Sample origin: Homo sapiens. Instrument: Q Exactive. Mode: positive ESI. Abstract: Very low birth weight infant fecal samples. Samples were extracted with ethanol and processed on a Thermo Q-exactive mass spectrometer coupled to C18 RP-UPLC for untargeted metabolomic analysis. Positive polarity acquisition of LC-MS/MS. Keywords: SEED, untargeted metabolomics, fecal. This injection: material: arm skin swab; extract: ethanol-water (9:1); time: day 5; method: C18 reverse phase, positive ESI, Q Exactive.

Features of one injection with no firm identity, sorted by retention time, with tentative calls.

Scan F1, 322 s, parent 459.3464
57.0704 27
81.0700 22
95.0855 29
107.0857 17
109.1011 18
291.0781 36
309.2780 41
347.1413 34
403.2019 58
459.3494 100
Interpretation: Small ions: 109.1011 C8H13+, 107.0857 C8H11+, 95.0855 C7H11+, 81.0700 C6H9+, 57.0704 C4H9+.

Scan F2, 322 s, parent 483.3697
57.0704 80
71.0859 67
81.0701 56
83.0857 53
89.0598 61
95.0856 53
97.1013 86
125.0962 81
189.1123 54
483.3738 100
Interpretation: Candidate ion formulas, none certain: C28H51O6+ 0.48. Small ions: 97.1013 C7H13+, 95.0856 C7H11+, 89.0598 C4H9O2+, 83.0857 C6H11+, 81.0701 C6H9+, 71.0859 C5H11+, 57.0704 C4H9+. Commonly read as 89.0598 (polyethylene glycol unit), though other structures fit.

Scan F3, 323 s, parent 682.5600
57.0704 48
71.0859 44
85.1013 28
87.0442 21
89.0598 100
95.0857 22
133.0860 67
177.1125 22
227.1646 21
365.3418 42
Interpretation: Small ions: 95.0857 C7H11+, 89.0598 C4H9O2+, 87.0442 C4H7O2+, 85.1013 C6H13+, 71.0859 C5H11+, 57.0704 C4H9+. Commonly read as 89.0598 (polyethylene glycol unit), though other structures fit.

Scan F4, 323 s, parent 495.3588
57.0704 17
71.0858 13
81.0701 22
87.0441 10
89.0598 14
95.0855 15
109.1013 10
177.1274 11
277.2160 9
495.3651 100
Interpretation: Small ions: 109.1013 C8H13+, 95.0855 C7H11+, 89.0598 C4H9O2+, 87.0441 C4H7O2+, 81.0701 C6H9+, 71.0858 C5H11+, 57.0704 C4H9+. Commonly read as 89.0598 (polyethylene glycol unit), though other structures fit.

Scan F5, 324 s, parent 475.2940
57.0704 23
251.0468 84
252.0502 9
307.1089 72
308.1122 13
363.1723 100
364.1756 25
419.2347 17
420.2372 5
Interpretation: [M+H]+ of C28H43O4P; best candidate, uncertain: bis(2,4-ditert-butylphenyl) hydrogen phosphate, CC(C)(C)c1ccc(OP(=O)(O)Oc2ccc(C(C)(C)C)cc2C(C)(C)C)c(C(C)(C)C)c1.
Structure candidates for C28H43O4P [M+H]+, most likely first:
bis(2,4-ditert-butylphenyl) hydrogen phosphate, CC(C)(C)c1ccc(OP(=O)(O)Oc2ccc(C(C)(C)C)cc2C(C)(C)C)c(C(C)(C)C)c1: 0.56
not listed: 0.44
Fragment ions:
m/z 57.0704 C4H9+
m/z 251.0468 C12H12O4P+
m/z 307.1089 C16H20O4P+
m/z 363.1723 C20H28O4P+
m/z 419.2347 C24H36O4P+ loss of C4H8

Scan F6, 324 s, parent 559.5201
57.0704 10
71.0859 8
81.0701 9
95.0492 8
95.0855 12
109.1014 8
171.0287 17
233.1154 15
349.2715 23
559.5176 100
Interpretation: Small ions: 109.1014 C8H13+, 95.0855 C7H11+, 81.0701 C6H9+, 71.0859 C5H11+, 57.0704 C4H9+.

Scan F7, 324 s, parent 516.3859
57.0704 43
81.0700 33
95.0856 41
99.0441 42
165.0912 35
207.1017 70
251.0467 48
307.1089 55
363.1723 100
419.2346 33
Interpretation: Tentative composition C28H54NO7+. This scan alone may not settle the call.
Fragment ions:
m/z 57.0704 C4H9+
m/z 81.0700 C6H9+
m/z 95.0856 C7H11+
m/z 99.0441 C5H7O2+
m/z 165.0912 C10H13O2+
m/z 207.1017 C12H15O3+

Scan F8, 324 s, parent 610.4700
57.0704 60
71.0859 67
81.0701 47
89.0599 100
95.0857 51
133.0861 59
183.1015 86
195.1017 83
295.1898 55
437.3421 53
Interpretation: Tentative composition C35H64NO7+.
Structure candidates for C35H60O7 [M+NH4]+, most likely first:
CCCCCCCCCCCCC(O)C1CCC(C(O)CCCCC(=O)CC2CCCC(CC3=CC(C)OC3=O)O2)O1: 0.20
CCCCCCCCC(O)C1CCC(C2CCC(C(O)CCCCC(=O)CCCCCCCC3=CC(C)OC3=O)O2)O1: 0.05
not listed: 0.75
Fragment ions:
m/z 57.0704 C4H9+
m/z 71.0859 C5H11+
m/z 81.0701 C6H9+
m/z 95.0857 C7H11+
m/z 183.1015 C10H15O3+
m/z 195.1017 C11H15O3+
m/z 295.1898 C17H27O4+

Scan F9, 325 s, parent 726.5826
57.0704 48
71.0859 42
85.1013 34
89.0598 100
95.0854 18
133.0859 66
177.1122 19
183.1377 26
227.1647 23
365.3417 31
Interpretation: Small ions: 95.0854 C7H11+, 89.0598 C4H9O2+, 85.1013 C6H13+, 71.0859 C5H11+, 57.0704 C4H9+. Commonly read as 89.0598 (polyethylene glycol unit), though other structures fit.

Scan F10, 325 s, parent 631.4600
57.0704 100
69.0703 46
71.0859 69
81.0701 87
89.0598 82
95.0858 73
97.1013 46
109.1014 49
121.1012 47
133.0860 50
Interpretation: Small ions: 109.1014 C8H13+, 97.1013 C7H13+, 95.0858 C7H11+, 89.0598 C4H9O2+, 81.0701 C6H9+, 71.0859 C5H11+, 69.0703 C5H9+, 57.0704 C4H9+. Commonly read as 89.0598 (polyethylene glycol unit), though other structures fit.

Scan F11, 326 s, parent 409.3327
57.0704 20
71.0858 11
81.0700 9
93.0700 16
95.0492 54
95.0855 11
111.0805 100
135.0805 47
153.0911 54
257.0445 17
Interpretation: Ion C25H45O4+, likely [M+H]+ of C25H44O4; structure open.
Fragment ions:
m/z 57.0704 C4H9+
m/z 71.0858 C5H11+
m/z 81.0700 C6H9+
m/z 93.0700 C7H9+
m/z 95.0492 C6H7O+
m/z 95.0855 C7H11+
m/z 111.0805 C7H11O+
m/z 135.0805 C9H11O+
m/z 153.0911 C9H13O2+

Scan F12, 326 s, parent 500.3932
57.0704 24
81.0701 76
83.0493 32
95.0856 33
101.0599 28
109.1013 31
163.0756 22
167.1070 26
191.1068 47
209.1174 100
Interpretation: Ion C28H54NO6+, likely [M+NH4]+ of C28H50O6; structure open. This scan alone may not settle the call.
Fragment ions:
m/z 57.0704 C4H9+
m/z 81.0701 C6H9+
m/z 83.0493 C5H7O+
m/z 95.0856 C7H11+
m/z 101.0599 C5H9O2+
m/z 109.1013 C8H13+
m/z 163.0756 C10H11O2+
m/z 167.1070 C10H15O2+
m/z 191.1068 C12H15O2+
m/z 209.1174 C12H17O3+

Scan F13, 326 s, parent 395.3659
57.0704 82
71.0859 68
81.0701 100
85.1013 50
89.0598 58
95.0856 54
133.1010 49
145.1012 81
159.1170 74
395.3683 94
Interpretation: Ion C29H47+, likely [M+H-2H2O]+ of C29H50O2; structure open.
Fragment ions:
m/z 57.0704 C4H9+
m/z 71.0859 C5H11+
m/z 81.0701 C6H9+
m/z 85.1013 C6H13+
m/z 95.0856 C7H11+
m/z 133.1010 C10H13+
m/z 145.1012 C11H13+
m/z 159.1170 C12H15+
m/z 395.3683 precursor

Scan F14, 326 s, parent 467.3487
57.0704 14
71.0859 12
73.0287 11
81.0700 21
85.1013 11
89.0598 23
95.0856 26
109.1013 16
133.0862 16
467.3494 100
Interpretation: Tentative composition C29H48NaO3+. This ion alone may not settle the call.
Fragment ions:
m/z 57.0704 C4H9+
m/z 71.0859 C5H11+
m/z 73.0287 C3H5O2+
m/z 81.0700 C6H9+
m/z 85.1013 C6H13+
m/z 95.0856 C7H11+
m/z 109.1013 C8H13+
m/z 467.3494 precursor

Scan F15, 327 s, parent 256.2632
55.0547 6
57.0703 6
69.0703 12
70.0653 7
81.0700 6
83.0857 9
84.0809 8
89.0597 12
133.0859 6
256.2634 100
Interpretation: Ion C16H34NO+, likely [M+H]+ of C16H33NO; structure open.
Fragment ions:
m/z 55.0547 C4H7+
m/z 57.0703 C4H9+
m/z 69.0703 C5H9+
m/z 70.0653 C4H8N+
m/z 81.0700 C6H9+
m/z 83.0857 C6H11+
m/z 84.0809 C5H10N+
m/z 256.2634 precursor

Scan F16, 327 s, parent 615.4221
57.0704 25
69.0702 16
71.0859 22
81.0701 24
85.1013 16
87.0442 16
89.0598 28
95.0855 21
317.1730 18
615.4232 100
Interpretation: Ion C35H60NaO7+, likely [M+Na]+ of C35H60O7; structure open. This scan alone may not settle the call.
Fragment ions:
m/z 57.0704 C4H9+
m/z 69.0702 C5H9+
m/z 71.0859 C5H11+
m/z 81.0701 C6H9+
m/z 85.1013 C6H13+
m/z 87.0442 C4H7O2+
m/z 95.0855 C7H11+
m/z 615.4232 precursor

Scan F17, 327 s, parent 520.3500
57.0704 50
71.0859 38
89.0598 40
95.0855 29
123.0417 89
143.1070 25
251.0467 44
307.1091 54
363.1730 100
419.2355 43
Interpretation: Small ions: 95.0855 C7H11+, 89.0598 C4H9O2+, 71.0859 C5H11+, 57.0704 C4H9+. Commonly read as 89.0598 (polyethylene glycol unit), though other structures fit.

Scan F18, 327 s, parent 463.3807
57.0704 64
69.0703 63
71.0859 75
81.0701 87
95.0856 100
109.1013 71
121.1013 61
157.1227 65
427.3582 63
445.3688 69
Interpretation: Ion C29H51O4+, likely [M+H]+ of C29H50O4; structure open. This scan alone may not settle the call.
Structure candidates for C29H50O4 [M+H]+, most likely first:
CCC(CCC(C)C1CCC2C3COC(=O)C4CC(O)C(O)CC4(C)C3CCC12C)C(C)C: 0.17
5alpha,6beta-dihydroxycholestan-3beta-yl acetate, CC(=O)OC1CCC2(C)C3CCC4(C)C(C(C)CCCC(C)C)CCC4C3CC(O)C2(O)C1: 0.11
CC(=O)C12OC(C)(CCCC(C)CCCC(C)CCCC(C)C)CCC1(O)C(=O)C(C)=C2C: 0.04
COC(=O)CC1CCC2C(CCC3(C)C(C(C)CCCC(C)C)CCC23)C1(C)CC(=O)OC: 0.04
CC(=O)OC1CC2C3CCC(C(C)CCCC(C)C)C3(C)CCC2C2(C)CCC(O)CC12O: 0.03
not listed: 0.61
Fragment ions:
m/z 57.0704 C4H9+
m/z 69.0703 C5H9+
m/z 71.0859 C5H11+
m/z 81.0701 C6H9+
m/z 95.0856 C7H11+
m/z 109.1013 C8H13+
m/z 157.1227 C9H17O2+
m/z 427.3582 C29H47O2+ loss of 2 H2O
m/z 445.3688 C29H49O3+ loss of H2O

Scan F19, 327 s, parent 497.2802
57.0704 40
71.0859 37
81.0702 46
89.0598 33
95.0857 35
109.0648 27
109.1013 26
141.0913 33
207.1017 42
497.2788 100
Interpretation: Ion C28H43NaO4P+, likely [M+Na]+ of C28H43O4P; structure open. This ion alone may not settle the call.
Fragment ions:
m/z 57.0704 C4H9+
m/z 71.0859 C5H11+
m/z 81.0702 C6H9+
m/z 95.0857 C7H11+
m/z 109.0648 C7H9O+
m/z 109.1013 C8H13+
m/z 497.2788 precursor

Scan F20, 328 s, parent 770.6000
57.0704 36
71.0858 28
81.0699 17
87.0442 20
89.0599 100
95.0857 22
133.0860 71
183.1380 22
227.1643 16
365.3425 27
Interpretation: Ion C40H84NO12+, likely [M+NH4]+ of C40H80O12; structure open. This scan alone may not settle the call.
Structure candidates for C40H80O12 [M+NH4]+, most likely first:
CCCCCCCCC=CCCCCCCCCOCCOCCOCCOCCOCCOCCOCCOCCOCCOCCOCCO (in silico): 0.18
not listed: 0.82
Fragment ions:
m/z 57.0704 C4H9+
m/z 71.0858 C5H11+
m/z 81.0699 C6H9+
m/z 87.0442 C4H7O2+
m/z 89.0599 C4H9O2+
m/z 95.0857 C7H11+
m/z 133.0860 C6H13O3+
m/z 183.1380 C11H19O2+
m/z 227.1643 C13H23O3+
m/z 365.3425 C24H45O2+

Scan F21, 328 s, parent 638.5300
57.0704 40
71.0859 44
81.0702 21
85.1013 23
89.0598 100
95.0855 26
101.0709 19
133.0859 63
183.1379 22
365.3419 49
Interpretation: Small ions: 101.0709 C4H9N2O+, 95.0855 C7H11+, 89.0598 C4H9O2+, 85.1013 C6H13+, 81.0702 C6H9+, 71.0859 C5H11+, 57.0704 C4H9+. Commonly read as 89.0598 (polyethylene glycol unit), though other structures fit.

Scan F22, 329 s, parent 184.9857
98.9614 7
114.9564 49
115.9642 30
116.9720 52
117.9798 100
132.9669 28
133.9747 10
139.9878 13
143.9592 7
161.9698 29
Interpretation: Reads as inorganic or metal-containing ion.

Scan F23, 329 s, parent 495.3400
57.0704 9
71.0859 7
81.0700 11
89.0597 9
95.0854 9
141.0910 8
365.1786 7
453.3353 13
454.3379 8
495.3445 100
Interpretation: Ion C30H48NaO4+, likely [M+Na]+ of C30H48O4; structure open.
Structure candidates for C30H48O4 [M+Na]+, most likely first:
CC(=O)Oc1cccc(CC=C(C)CCCC(C)CCCC(C)CCCC(C)C)c1OC(C)=O: 0.08
CC(=O)Oc1ccc(CC=C(C)CCCC(C)CCCC(C)CCCC(C)C)cc1OC(C)=O: 0.06
CC(=O)Oc1ccc(OC(C)=O)c(CC=C(C)CCCC(C)CCCC(C)CCCC(C)C)c1: 0.05
not listed: 0.81
Fragment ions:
m/z 57.0704 C4H9+
m/z 71.0859 C5H11+
m/z 81.0700 C6H9+
m/z 95.0854 C7H11+
m/z 141.0910 C8H13O2+
m/z 453.3353 C28H46NaO3+ loss of C2H2O
m/z 495.3445 precursor

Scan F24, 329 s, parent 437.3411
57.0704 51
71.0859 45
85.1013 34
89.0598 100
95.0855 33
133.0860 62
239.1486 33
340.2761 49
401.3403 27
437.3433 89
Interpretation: Tentative composition C30H45O2+. This ion alone may not settle the call.
Fragment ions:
m/z 57.0704 C4H9+
m/z 71.0859 C5H11+
m/z 85.1013 C6H13+
m/z 95.0855 C7H11+
m/z 340.2761 C24H36O+•
m/z 437.3433 precursor

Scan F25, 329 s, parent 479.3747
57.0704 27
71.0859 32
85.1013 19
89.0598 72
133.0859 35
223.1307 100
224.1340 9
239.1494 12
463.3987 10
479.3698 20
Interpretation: Tentative composition C27H52NaO5+.
Fragment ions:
m/z 57.0704 C4H9+
m/z 71.0859 C5H11+
m/z 85.1013 C6H13+
m/z 223.1307 C11H20NaO3+
m/z 479.3698 precursor

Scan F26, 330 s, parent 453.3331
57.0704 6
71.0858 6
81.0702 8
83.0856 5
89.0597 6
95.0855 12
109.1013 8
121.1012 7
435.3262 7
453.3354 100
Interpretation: Ion formula C30H45O3+; adduct and structure open. This scan alone may not settle the call.
Fragment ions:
m/z 57.0704 C4H9+
m/z 71.0858 C5H11+
m/z 81.0702 C6H9+
m/z 83.0856 C6H11+
m/z 95.0855 C7H11+
m/z 109.1013 C8H13+
m/z 435.3262 C30H43O2+ loss of H2O
m/z 453.3354 precursor

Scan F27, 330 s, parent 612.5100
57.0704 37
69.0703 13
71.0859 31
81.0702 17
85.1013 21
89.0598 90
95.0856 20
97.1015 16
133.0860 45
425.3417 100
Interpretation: Ion C32H70NO9+, likely [M+NH4]+ of C32H66O9; structure open.
Structure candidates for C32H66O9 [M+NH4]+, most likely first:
CCCCCCCCCCCCCCCCOCCOCCOCCOCCOCCOCCOCCOCCO: 0.47
not listed: 0.53
Fragment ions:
m/z 57.0704 C4H9+
m/z 69.0703 C5H9+
m/z 71.0859 C5H11+
m/z 81.0702 C6H9+
m/z 85.1013 C6H13+
m/z 95.0856 C7H11+
m/z 97.1015 C7H13+

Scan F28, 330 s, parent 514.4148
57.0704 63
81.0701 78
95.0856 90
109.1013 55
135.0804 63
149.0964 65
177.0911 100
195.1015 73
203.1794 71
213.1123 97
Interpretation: Small ions: 109.1013 C8H13+, 95.0856 C7H11+, 81.0701 C6H9+, 57.0704 C4H9+.

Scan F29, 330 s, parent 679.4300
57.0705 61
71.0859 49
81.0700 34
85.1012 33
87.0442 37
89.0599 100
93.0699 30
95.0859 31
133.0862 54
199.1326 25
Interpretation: Candidate ion formulas, none certain: C38H64O8P+ 0.12. Small ions: 95.0859 C7H11+, 93.0699 C7H9+, 89.0599 C4H9O2+, 87.0442 C4H7O2+, 85.1012 C6H13+, 81.0700 C6H9+, 71.0859 C5H11+, 57.0705 C4H9+. Commonly read as 89.0599 (polyethylene glycol unit), though other structures fit.

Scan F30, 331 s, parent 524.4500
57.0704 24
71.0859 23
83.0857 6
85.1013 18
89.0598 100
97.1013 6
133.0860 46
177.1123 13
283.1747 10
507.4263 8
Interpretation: Tentatively CCCCCCCCCCCCCCCCOCCOCCOCCOCCOCCOCCO or a related isomer (C28H58O7, [M+NH4]+).
Structure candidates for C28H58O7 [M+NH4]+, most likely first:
CCCCCCCCCCCCCCCCOCCOCCOCCOCCOCCOCCO: 0.64
not listed: 0.36
Fragment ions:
m/z 57.0704 C4H9+
m/z 71.0859 C5H11+
m/z 83.0857 C6H11+
m/z 85.1013 C6H13+
m/z 97.1013 C7H13+
m/z 283.1747 C12H27O7+
m/z 507.4263 C28H59O7+ loss of NH3

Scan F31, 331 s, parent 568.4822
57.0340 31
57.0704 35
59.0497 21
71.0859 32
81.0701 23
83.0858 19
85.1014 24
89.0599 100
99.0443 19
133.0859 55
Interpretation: Ion C30H66NO8+, likely [M+NH4]+ of C30H62O8; structure open. This scan alone may not settle the call.
Structure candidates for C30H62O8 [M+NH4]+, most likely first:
CCCCCCCCCCCCCCCCOCCOCCOCCOCCOCCOCCOCCO: 0.04
CCCCCCCCCCCCCCCCOCC(COCCOCCOCCOCCOCCO)OC (in silico): 0.04
CCCCCCCCCCCCCCOCC(C)OCC(C)OCCOCCOCCOCCOCCO: 0.03
not listed: 0.89
Fragment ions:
m/z 57.0340 C3H5O+
m/z 57.0704 C4H9+
m/z 59.0497 C3H7O+
m/z 71.0859 C5H11+
m/z 81.0701 C6H9+
m/z 83.0858 C6H11+
m/z 85.1014 C6H13+
m/z 99.0443 C5H7O2+

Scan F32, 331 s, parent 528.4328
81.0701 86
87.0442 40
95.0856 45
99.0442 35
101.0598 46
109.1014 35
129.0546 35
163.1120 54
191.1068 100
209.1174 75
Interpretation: Small ions: 109.1014 C8H13+, 95.0856 C7H11+, 87.0442 C4H7O2+, 81.0701 C6H9+.

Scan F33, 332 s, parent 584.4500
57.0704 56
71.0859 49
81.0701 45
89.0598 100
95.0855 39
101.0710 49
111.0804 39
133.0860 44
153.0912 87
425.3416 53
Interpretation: Ion C33H62NO7+, likely [M+NH4]+ of C33H58O7; structure open.
Fragment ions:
m/z 57.0704 C4H9+
m/z 71.0859 C5H11+
m/z 81.0701 C6H9+
m/z 95.0855 C7H11+
m/z 111.0804 C7H11O+
m/z 153.0912 C9H13O2+

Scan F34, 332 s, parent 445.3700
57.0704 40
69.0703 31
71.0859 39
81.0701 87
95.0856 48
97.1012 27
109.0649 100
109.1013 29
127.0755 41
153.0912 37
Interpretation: Tentative composition C29H49O3+. This scan alone may not settle the call.
Fragment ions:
m/z 57.0704 C4H9+
m/z 69.0703 C5H9+
m/z 71.0859 C5H11+
m/z 81.0701 C6H9+
m/z 95.0856 C7H11+
m/z 97.1012 C7H13+
m/z 109.0649 C7H9O+
m/z 109.1013 C8H13+
m/z 127.0755 C7H11O2+
m/z 153.0912 C9H13O2+
